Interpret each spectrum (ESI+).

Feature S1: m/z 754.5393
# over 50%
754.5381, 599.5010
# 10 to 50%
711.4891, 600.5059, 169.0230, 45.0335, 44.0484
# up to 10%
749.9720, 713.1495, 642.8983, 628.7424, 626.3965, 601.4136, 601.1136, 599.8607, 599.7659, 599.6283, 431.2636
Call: Best ion formula, uncertain: C42H77NO8P+. This scan alone may not settle the call. Confidence 0.70. Retention time: 9.6 min.
Fragment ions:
  754.5381 C42H77NO8P+ (precursor)
  711.4891 C40H72O8P+
  599.5010 C39H67O4+
  45.0335 C2H5O+
  44.0484 C2H6N+
Chance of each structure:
  CCCCCC=CCC=CCCCCCCCC(=O)OCC(COP(=O)(O)OCCNC)OC(=O)CCCCCCCC=CCC=CCCCCC as [M+H]+, p=0.08
  CCC=CCC=CCC=CCCCCCCCCCC(=O)OC(COC(=O)CCCCCCCC=CCC=CCCCCC)COP(=O)(O)OC as [M+NH4]+, p=0.03
  CCC=CCC=CCC=CCCCCCC(=O)OC(COC(=O)CCCCCCCCCCCC=CCC=CCCCCC)COP(=O)(O)OC as [M+NH4]+, p=0.03
  CCCCCC=CCC=CCC=CCCCCCCC(=O)OCC(COP(=O)(O)OCCNC)OC(=O)CCCCCCCC=CCCCCCC as [M+H]+, p=0.03
  CCC=CCC=CCC=CCCCCCCCCCC(=O)OC(COC(=O)CCCCCCCC=CCC=CCCCC)COP(=O)(O)OCC as [M+NH4]+, p=0.03
  something else, p=0.80

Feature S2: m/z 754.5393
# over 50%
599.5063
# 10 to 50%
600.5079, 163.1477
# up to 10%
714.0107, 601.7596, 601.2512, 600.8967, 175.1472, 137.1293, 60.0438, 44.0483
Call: Best ion formula, uncertain: C42H77NO8P+. Retention time: 9.5 min.

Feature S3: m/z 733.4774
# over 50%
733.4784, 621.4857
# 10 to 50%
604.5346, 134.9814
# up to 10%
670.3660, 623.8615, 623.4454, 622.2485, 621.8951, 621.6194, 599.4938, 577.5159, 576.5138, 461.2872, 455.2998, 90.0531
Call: Best ion formula, uncertain: C40H71NaO8P+. Retention time: 9.6 min.

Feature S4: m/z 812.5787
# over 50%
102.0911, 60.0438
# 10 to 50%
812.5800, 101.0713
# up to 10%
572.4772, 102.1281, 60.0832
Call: Small ions: 102.1281 C6H16N+, 101.0713 C4H9N2O+, 60.0438 C2H6NO+. No confident formula. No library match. Retention time: 9.6 min.

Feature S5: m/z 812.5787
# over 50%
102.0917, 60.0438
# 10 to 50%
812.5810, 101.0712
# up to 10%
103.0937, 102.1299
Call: Small ions: 102.0917 C5H12NO+, 101.0712 C4H9N2O+, 60.0438 C2H6NO+. No confident formula. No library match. Retention time: 9.5 min.

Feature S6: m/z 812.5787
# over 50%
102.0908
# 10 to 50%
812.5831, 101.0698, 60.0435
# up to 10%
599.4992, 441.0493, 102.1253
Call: Small ions: 101.0698 C4H9N2O+, 60.0435 C2H6NO+. No confident formula. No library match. Retention time: 9.6 min.

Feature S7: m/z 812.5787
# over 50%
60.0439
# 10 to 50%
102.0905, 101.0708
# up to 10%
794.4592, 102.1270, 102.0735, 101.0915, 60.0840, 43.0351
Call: Small ions: 102.1270 C6H16N+, 101.0708 C4H9N2O+, 60.0439 C2H6NO+. No confident formula. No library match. Retention time: 9.6 min.

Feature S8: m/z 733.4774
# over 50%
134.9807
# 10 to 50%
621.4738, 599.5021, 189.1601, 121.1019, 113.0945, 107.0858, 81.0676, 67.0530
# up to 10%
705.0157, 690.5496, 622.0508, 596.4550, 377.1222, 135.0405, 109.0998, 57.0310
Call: Ion C40H71NaO8P+, likely [M+Na]+ of C40H71O8P; structure open. Confidence 0.79. Retention time: 9.5 min.
Fragment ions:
  134.9807 CH5NaO4P+
  109.0998 C8H13+
  107.0858 C8H11+
  67.0530 C5H7+
Chance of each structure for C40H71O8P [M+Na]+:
  CCC=CCC=CCC=CCC=CCCC(=O)OC(COC(=O)CCCCCCCCCCCCCCCCCCC)COP(=O)(O)OC, p=0.17
  CCC=CCC=CCC=CCC=CCCCCCCCCC(=O)OC(COC(=O)CCCCCCCCCCCCC)COP(=O)(O)OC, p=0.08
  CCC=CCC=CCC=CCC=CCCCCCCCCCCC(=O)OC(COC(=O)CCCCCCCCCCC)COP(=O)(O)OC, p=0.07
  CCC=CCC=CCC=CCC=CCCCCCCC(=O)OC(COC(=O)CCCCCCCCCCCCCCC)COP(=O)(O)OC, p=0.07
  something else, p=0.61

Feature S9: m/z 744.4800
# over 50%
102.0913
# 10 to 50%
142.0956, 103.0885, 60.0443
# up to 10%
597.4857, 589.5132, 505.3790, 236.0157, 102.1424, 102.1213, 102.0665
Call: Small ions: 102.0913 C5H12NO+, 60.0443 C2H6NO+. No confident formula. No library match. Retention time: 9.6 min.

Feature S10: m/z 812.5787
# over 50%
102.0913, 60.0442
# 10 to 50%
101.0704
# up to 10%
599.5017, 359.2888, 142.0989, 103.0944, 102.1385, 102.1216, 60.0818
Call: Small ions: 102.0913 C5H12NO+, 101.0704 C4H9N2O+, 60.0442 C2H6NO+. No confident formula. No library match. Retention time: 9.5 min.

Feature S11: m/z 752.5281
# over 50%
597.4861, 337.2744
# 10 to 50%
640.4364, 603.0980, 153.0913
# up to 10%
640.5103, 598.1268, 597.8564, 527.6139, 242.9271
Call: Small ions: 153.0913 C9H13O2+. Formula candidates: C42H74NO10+, score 0.12. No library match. Retention time: 9.6 min.

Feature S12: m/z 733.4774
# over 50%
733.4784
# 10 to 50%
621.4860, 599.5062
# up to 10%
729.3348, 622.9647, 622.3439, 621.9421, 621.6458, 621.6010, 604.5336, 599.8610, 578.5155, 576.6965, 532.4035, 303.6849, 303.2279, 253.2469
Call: Best ion formula, uncertain: C40H71NaO8P+. This scan alone may not settle the call. Retention time: 9.5 min.

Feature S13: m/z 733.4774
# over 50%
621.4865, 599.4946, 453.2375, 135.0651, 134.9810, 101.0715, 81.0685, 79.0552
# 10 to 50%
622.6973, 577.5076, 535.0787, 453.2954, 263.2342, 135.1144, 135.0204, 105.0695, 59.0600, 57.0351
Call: Ion C40H71NaO8P+, likely [M+Na]+ of C40H71O8P; structure open. This scan alone may not settle the call. Confidence 0.72. Retention time: 9.6 min.
Fragment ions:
  263.2342 C16H32NaO+
  135.0651 C5H11O4+
  134.9810 CH5NaO4P+
  105.0695 C8H9+
Chance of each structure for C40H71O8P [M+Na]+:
  CCC=CCC=CCC=CCC=CCCC(=O)OC(COC(=O)CCCCCCCCCCCCCCCCCCC)COP(=O)(O)OC, p=0.13
  CCC=CCC=CCC=CCC=CCCCCCCCCC(=O)OC(COC(=O)CCCCCCCCCCCCC)COP(=O)(O)OC, p=0.05
  CCC=CCC=CCC=CCC=CCCCCCCCCCCC(=O)OC(COC(=O)CCCCCCCCCCC)COP(=O)(O)OC, p=0.05
  CCC=CCC=CCC=CCC=CCCCCCCC(=O)OC(COC(=O)CCCCCCCCCCCCCCC)COP(=O)(O)OC, p=0.05
  something else, p=0.72

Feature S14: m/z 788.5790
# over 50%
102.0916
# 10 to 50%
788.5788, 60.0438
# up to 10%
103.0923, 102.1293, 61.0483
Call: Small ions: 102.0916 C5H12NO+, 60.0438 C2H6NO+. No confident formula. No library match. Retention time: 9.6 min.

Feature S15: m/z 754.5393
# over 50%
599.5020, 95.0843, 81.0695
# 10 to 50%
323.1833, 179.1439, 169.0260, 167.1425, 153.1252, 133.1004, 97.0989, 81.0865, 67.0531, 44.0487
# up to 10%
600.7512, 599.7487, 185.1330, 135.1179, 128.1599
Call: Best ion formula, uncertain: C42H77NO8P+. Likely class: Glycerophospholipids. Confidence 0.75. Retention time: 9.5 min.
Fragment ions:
  599.5020 C39H67O4+
  323.1833 C18H27O5+
  185.1330 C14H17+
  169.0260 C4H10O5P+
  167.1425 C11H19O+
  133.1004 C10H13+
  95.0843 C7H11+
  81.0695 C6H9+
  67.0531 C5H7+
  44.0487 C2H6N+
Chance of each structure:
  CCCCCC=CCC=CCCCCCCCC(=O)OCC(COP(=O)(O)OCCNC)OC(=O)CCCCCCCC=CCC=CCCCCC as [M+H]+, p=0.13
  CCC=CCC=CCC=CCCCCCCCCCC(=O)OC(COC(=O)CCCCCCCC=CCC=CCCCCC)COP(=O)(O)OC as [M+NH4]+, p=0.05
  CCC=CCC=CCC=CCCCCCC(=O)OC(COC(=O)CCCCCCCCCCCC=CCC=CCCCCC)COP(=O)(O)OC as [M+NH4]+, p=0.05
  CCCCCC=CCC=CCC=CCCCCCCC(=O)OCC(COP(=O)(O)OCCNC)OC(=O)CCCCCCCC=CCCCCCC as [M+H]+, p=0.04
  CCC=CCC=CCC=CCCCCCCCCCC(=O)OC(COC(=O)CCCCCCCC=CCC=CCCCC)COP(=O)(O)OCC as [M+NH4]+, p=0.04
  something else, p=0.69

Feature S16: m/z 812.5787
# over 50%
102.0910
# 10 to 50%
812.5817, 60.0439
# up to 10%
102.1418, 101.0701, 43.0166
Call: Small ions: 101.0701 C4H9N2O+, 60.0439 C2H6NO+. No confident formula. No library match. Retention time: 9.5 min.

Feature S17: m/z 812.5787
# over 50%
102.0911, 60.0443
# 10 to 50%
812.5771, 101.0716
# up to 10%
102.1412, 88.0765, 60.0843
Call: Small ions: 101.0716 C4H9N2O+, 60.0443 C2H6NO+. No confident formula. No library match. Retention time: 9.6 min.

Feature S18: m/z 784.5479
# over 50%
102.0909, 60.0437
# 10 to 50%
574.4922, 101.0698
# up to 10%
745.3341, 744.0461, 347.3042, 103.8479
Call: Best ion formula, uncertain: C43H79NO9P+. Retention time: 9.6 min.
Fragment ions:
  574.4922 C33H69NO4P+
  102.0909 C5H12NO+
  60.0437 C2H6NO+

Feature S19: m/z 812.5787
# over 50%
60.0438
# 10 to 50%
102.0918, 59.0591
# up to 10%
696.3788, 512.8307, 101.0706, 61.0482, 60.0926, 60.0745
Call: Small ions: 102.0918 C5H12NO+, 60.0438 C2H6NO+. No confident formula. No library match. Retention time: 9.5 min.

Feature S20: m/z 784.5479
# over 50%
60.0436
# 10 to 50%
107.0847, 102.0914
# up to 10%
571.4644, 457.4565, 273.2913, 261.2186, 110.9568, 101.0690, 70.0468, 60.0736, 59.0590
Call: Best ion formula, uncertain: C43H79NO9P+. Retention time: 9.6 min.
Fragment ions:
  107.0847 C8H11+
  102.0914 C5H12NO+
  60.0436 C2H6NO+

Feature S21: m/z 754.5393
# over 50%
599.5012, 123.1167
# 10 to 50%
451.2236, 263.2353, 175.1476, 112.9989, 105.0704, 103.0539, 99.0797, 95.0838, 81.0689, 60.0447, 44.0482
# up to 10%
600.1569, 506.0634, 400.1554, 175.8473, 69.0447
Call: Ion C42H77NO8P+, likely [M+H]+ of C42H76NO8P; structure open. Likely class: Glycerophospholipids. Confidence 0.79. Retention time: 9.6 min.
Fragment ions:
  599.5012 C39H67O4+
  263.2353 C18H31O+
  175.1476 C13H19+
  123.1167 C9H15+
  112.9989 CH6O4P+
  105.0704 C8H9+
  103.0539 C8H7+
  99.0797 C6H11O+
  81.0689 C6H9+
  60.0447 C2H6NO+
Chance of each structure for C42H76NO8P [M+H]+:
  CCCCCC=CCC=CCCCCCCCC(=O)OCC(COP(=O)(O)OCCNC)OC(=O)CCCCCCCC=CCC=CCCCCC, p=0.18
  CCCCCC=CCC=CCC=CCCCCCCC(=O)OCC(COP(=O)(O)OCCNC)OC(=O)CCCCCCCC=CCCCCCC, p=0.07
  CCCCCC=CCC=CCC=CCCCCC(=O)OC(COC(=O)CCCCCCCC=CCCCCCCCC)COP(=O)(O)OCCNC, p=0.05
  CCC=CCC=CCC=CCCCCCCCC(=O)OCC(COP(=O)(O)OCCNC)OC(=O)CCCCCCCCCC=CCCCCCC, p=0.04
  something else, p=0.66

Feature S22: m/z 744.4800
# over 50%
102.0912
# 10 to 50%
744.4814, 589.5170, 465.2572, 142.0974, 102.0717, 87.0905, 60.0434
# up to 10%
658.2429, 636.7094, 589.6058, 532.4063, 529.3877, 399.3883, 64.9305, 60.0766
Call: Small ions: 87.0905 C4H11N2+, 60.0434 C2H6NO+. No confident formula. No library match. Retention time: 9.5 min.

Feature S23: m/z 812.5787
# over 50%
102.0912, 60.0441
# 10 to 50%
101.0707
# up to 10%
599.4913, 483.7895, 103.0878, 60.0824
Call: Small ions: 101.0707 C4H9N2O+, 60.0441 C2H6NO+. No confident formula. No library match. Retention time: 9.5 min.

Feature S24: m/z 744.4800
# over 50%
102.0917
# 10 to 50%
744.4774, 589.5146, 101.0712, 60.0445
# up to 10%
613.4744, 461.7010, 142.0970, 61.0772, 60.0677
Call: Small ions: 102.0917 C5H12NO+, 101.0712 C4H9N2O+, 60.0445 C2H6NO+. No confident formula. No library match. Retention time: 9.6 min.

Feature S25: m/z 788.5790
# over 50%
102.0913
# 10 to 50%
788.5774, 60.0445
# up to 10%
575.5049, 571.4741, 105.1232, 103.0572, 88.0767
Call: Small ions: 102.0913 C5H12NO+, 60.0445 C2H6NO+. No confident formula. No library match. Retention time: 9.5 min.

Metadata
Species: Thapsia garganica
Preparation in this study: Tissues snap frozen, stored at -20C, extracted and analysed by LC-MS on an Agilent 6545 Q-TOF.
Data set: Thapsia Chemical Defense
Keywords: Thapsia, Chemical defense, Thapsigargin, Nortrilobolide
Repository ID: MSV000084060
